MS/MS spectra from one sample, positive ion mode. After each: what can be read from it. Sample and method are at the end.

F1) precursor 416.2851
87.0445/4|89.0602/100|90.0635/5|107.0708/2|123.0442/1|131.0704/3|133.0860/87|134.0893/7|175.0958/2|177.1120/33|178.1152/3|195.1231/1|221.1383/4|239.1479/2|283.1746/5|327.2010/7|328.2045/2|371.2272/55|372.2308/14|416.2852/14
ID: Likely formula C18H38O9 ([M+NH4]+, ion C18H42NO9+). Estimated probability 0.84. Observed at 120 s.
Structure candidates for C18H38O9 [M+NH4]+, most likely first: 3,6,9,12,15,18,21,24-octaoxahexacosan-1-ol, CCOCCOCCOCCOCCOCCOCCOCCOCCO: 0.41 | not listed: 0.59
Assigned peaks: 87.0445: C4H7O2+ | 89.0602: C4H9O2+ | 221.1383: C10H21O5+ | 327.2010: C14H31O8+ | 371.2272: C16H35O9+ | 416.2852: C18H42NO9+ (precursor)

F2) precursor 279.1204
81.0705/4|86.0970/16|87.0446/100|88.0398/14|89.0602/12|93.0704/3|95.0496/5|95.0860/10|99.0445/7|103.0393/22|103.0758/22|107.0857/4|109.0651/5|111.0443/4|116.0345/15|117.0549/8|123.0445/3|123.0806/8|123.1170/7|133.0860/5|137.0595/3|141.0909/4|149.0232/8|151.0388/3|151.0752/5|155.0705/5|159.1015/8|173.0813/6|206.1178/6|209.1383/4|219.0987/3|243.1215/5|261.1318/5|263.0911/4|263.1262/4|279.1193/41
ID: By mass alone: 173.0813 C8H13O4+, 159.1015 C8H15O3+, 155.0705 C8H11O3+, 123.1170 C9H15+, 123.0806 C8H11O+, 117.0549 C5H9O3+, 116.0345 C4H6NO3+, 103.0758 C5H11O2+, 103.0393 C4H7O3+, 99.0445 C5H7O2+, 95.0860 C7H11+, 89.0602 C4H9O2+, 88.0398 C3H6NO2+, 87.0446 C4H7O2+, 86.0970 C5H12N+. Commonly read as 86.0970 (leucine or isoleucine immonium), though other structures fit. Observed at 123 s.

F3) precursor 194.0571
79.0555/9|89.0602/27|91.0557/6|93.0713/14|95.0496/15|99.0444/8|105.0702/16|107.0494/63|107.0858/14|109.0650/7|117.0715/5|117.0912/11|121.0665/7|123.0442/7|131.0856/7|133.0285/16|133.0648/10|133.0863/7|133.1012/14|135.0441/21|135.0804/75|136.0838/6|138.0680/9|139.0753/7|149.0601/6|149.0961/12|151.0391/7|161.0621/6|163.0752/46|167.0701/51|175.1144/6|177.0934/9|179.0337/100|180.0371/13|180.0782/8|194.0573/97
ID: By mass alone: 123.0442 C7H7O2+, 117.0912 C6H13O2+, 99.0444 C5H7O2+, 95.0496 C6H7O+, 89.0602 C4H9O2+. Commonly read as 89.0602 (polyethylene glycol unit), though other structures fit. Observed at 111 s.

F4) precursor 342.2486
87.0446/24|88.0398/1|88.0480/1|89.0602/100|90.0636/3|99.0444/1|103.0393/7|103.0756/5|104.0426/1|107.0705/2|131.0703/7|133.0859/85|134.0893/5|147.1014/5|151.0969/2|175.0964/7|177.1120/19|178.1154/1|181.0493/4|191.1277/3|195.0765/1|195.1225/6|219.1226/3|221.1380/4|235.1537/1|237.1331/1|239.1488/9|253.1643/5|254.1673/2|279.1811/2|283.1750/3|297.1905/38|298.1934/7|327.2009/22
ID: Likely formula C15H32O7 ([M+NH4]+, ion C15H36NO7+). Estimated probability 0.82. Observed at 116 s.
Assigned peaks: 87.0446: C4H7O2+ | 89.0602: C4H9O2+ | 103.0393: C4H7O3+ | 103.0756: C5H11O2+ | 131.0703: C6H11O3+ | 147.1014: C7H15O3+ | 175.0964: C8H15O4+ | 195.1225: C8H19O5+ | 239.1488: C10H23O6+ | 253.1643: C11H25O6+ | 297.1905: C13H29O7+

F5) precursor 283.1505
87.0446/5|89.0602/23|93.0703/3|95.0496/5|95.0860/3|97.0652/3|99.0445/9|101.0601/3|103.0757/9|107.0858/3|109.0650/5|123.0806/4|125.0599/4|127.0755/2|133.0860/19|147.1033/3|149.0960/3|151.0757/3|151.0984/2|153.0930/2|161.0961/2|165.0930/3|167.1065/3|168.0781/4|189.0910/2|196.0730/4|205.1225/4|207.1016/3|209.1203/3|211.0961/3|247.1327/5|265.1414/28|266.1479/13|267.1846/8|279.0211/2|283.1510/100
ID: Likely formula C13H24O5 ([M+Na]+, ion C13H24NaO5+). A better scan would help confirm this. Estimated probability 0.78. Observed at 123 s.
Assigned peaks: 87.0446: C4H7O2+ | 89.0602: C4H9O2+ | 93.0703: C7H9+ | 95.0496: C6H7O+ | 95.0860: C7H11+ | 97.0652: C6H9O+ | 99.0445: C5H7O2+ | 101.0601: C5H9O2+ | 103.0757: C5H11O2+ | 107.0858: C8H11+ | 109.0650: C7H9O+ | 123.0806: C8H11O+ | 125.0599: C7H9O2+ | 127.0755: C7H11O2+ | 149.0960: C10H13O+ | 151.0757: C9H11O2+ | 161.0961: C11H13O+ | 167.1065: C10H15O2+ | 205.1225: C13H17O2+ | 265.1414: C13H22NaO4+ | 283.1510: C13H24NaO5+ (precursor)

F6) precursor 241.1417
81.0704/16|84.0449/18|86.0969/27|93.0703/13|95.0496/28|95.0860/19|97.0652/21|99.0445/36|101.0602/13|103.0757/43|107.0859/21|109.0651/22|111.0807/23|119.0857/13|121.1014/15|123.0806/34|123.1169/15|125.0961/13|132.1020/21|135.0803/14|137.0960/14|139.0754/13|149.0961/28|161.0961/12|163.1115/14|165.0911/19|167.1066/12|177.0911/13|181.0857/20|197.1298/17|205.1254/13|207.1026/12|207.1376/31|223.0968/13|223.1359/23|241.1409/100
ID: By mass alone: 163.1115 C11H15O+, 149.0961 C10H13O+, 137.0960 C9H13O+, 135.0803 C9H11O+, 132.1020 C6H14NO2+, 125.0961 C8H13O+, 123.1169 C9H15+, 123.0806 C8H11O+, 121.1014 C9H13+, 119.0857 C9H11+, 111.0807 C7H11O+, 103.0757 C5H11O2+, 101.0602 C5H9O2+, 86.0969 C5H12N+. Commonly read as 86.0969 (leucine or isoleucine immonium), though other structures fit. Observed at 119 s.

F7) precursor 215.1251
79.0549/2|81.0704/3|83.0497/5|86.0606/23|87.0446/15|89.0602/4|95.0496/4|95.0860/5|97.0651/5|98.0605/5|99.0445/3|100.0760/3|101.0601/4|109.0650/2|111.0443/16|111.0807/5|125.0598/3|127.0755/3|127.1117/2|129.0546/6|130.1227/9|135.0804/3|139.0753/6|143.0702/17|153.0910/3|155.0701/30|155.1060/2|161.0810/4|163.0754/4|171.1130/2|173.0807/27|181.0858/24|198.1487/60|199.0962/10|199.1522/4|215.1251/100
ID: Tentative composition C9H20NaO4+. Another ion of the same compound would help confirm this. Much of the strong signal is not assigned to this ion. Observed at 113 s.

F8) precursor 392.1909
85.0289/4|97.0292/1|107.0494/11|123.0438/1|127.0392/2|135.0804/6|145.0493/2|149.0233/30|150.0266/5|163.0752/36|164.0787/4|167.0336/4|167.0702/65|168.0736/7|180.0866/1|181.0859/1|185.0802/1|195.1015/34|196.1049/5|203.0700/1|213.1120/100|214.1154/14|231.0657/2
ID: [M+NH4]+ of C17H26O9; a weak lead is Dihydrosyringin, COc1cc(CCCO)cc(OC)c1OC1OC(CO)C(O)C(O)C1O or something close to it. Estimated probability 0.62. Observed at 109 s.
Structure candidates for C17H26O9 [M+NH4]+, most likely first: Dihydrosyringin, COc1cc(CCCO)cc(OC)c1OC1OC(CO)C(O)C(O)C1O: 0.62 | not listed: 0.38
Assigned peaks: 85.0289: C4H5O2+ | 107.0494: C7H7O+ | 135.0804: C9H11O+ | 149.0233: C8H5O3+ | 163.0752: C10H11O2+ | 167.0702: C9H11O3+ | 195.1015: C11H15O3+ | 213.1120: C11H17O4+

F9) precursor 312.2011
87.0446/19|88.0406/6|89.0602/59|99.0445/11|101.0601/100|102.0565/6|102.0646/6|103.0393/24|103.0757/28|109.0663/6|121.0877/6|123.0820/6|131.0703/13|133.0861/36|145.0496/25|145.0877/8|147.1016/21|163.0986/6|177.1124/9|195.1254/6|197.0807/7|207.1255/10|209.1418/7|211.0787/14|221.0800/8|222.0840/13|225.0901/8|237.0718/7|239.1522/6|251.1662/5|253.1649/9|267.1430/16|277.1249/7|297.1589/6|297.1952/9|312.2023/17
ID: Likely formula C13H26O7 ([M+NH4]+, ion C13H30NO7+). Estimated probability 0.79. Observed at 111 s.
Assigned peaks: 87.0446: C4H7O2+ | 89.0602: C4H9O2+ | 99.0445: C5H7O2+ | 101.0601: C5H9O2+ | 103.0393: C4H7O3+ | 103.0757: C5H11O2+ | 131.0703: C6H11O3+ | 145.0496: C6H9O4+ | 147.1016: C7H15O3+ | 253.1649: C11H25O6+ | 312.2023: C13H30NO7+ (precursor)

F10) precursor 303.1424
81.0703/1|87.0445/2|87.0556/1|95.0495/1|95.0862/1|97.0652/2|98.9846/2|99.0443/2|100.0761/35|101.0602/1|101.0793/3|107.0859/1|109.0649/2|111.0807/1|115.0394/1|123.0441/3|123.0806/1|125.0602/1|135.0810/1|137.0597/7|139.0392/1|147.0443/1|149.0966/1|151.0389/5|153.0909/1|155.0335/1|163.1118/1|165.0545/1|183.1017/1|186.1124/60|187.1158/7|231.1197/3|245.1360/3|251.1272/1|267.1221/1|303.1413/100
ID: By mass alone: 123.0441 C7H7O2+, 100.0761 C5H10NO+. Observed at 124 s.

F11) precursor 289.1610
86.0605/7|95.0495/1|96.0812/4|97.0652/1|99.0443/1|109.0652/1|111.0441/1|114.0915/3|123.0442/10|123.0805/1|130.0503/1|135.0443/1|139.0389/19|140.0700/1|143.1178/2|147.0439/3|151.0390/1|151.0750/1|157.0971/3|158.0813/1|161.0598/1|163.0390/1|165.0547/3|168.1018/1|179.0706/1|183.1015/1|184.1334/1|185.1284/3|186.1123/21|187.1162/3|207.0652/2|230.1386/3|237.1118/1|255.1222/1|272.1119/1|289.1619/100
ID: Tentative composition C12H26NaO6+. Another ion of the same compound would help confirm this. Observed at 120 s.

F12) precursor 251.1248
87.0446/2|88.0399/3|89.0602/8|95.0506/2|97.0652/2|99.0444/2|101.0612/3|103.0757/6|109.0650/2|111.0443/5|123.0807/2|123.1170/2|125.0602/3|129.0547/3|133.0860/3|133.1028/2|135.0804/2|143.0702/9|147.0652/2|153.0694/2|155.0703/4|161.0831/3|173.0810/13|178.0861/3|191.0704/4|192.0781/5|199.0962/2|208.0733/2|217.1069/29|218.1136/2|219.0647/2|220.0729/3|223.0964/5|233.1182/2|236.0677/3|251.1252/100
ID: Tentative composition C12H20NaO4+. A better scan would help confirm this. Observed at 113 s.

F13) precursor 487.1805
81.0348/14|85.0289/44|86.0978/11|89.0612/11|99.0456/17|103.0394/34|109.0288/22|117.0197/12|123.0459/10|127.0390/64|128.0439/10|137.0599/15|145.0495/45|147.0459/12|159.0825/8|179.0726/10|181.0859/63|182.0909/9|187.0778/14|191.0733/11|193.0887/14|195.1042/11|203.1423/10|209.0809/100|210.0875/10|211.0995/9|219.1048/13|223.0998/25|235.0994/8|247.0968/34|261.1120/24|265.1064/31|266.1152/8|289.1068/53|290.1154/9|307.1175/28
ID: Precursor loses C6H12O6 to 307.1175. By mass alone: 145.0495 C6H9O4+, 127.0390 C6H7O3+, 109.0288 C6H5O2+, 103.0394 C4H7O3+, 85.0289 C4H5O2+. Observed at 122 s.

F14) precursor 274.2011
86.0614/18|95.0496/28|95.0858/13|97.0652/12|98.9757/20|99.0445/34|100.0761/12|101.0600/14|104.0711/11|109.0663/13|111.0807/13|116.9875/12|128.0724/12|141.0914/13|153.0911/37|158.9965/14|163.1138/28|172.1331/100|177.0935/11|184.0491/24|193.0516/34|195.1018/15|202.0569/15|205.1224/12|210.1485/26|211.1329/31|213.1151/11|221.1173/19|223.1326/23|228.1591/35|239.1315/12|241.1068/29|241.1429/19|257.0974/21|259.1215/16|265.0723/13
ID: Likely formula C14H27NO4 ([M+H]+, ion C14H28NO4+). Observed at 118 s.

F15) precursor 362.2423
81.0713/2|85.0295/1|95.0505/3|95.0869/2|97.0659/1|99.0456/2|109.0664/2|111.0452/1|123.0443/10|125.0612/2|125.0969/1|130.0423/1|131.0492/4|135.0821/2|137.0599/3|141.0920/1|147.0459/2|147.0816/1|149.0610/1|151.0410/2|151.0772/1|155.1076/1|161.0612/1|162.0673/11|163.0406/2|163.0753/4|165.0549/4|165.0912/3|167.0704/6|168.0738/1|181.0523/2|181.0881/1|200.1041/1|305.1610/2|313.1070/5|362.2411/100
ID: By mass alone: 137.0599 C8H9O2+, 123.0443 C7H7O2+. Observed at 120 s.

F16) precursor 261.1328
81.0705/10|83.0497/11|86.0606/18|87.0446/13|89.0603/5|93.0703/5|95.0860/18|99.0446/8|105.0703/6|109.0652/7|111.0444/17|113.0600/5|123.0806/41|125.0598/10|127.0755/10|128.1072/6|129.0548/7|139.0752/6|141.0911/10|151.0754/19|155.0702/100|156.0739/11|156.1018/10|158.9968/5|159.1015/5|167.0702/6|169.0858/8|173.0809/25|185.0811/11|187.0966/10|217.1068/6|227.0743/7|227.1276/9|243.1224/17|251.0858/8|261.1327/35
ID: Likely formula C12H20O6 ([M+H]+, ion C12H21O6+). A better scan would help confirm this. Estimated probability 0.73. Observed at 126 s.
Assigned peaks: 81.0705: C6H9+ | 83.0497: C5H7O+ | 87.0446: C4H7O2+ | 89.0603: C4H9O2+ | 93.0703: C7H9+ | 95.0860: C7H11+ | 99.0446: C5H7O2+ | 105.0703: C8H9+ | 109.0652: C7H9O+ | 111.0444: C6H7O2+ | 113.0600: C6H9O2+ | 123.0806: C8H11O+ | 125.0598: C7H9O2+ | 127.0755: C7H11O2+ | 129.0548: C6H9O3+ | 139.0752: C8H11O2+ | 141.0911: C8H13O2+ | 151.0754: C9H11O2+ | 155.0702: C8H11O3+ | 159.1015: C8H15O3+ | 167.0702: C9H11O3+ | 169.0858: C9H13O3+ | 173.0809: C8H13O4+ | 185.0811: C9H13O4+ | 187.0966: C9H15O4+ | 217.1068: C10H17O5+ | 243.1224: C12H19O5+ | 261.1327: C12H21O6+ (precursor)

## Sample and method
Listed for the study as a whole: Homo sapiens, environmental samples
Acquired on: Orbitrap (Q-Exactive)
Preparation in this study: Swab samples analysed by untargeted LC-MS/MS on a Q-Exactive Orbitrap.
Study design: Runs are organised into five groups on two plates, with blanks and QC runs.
Material: swab
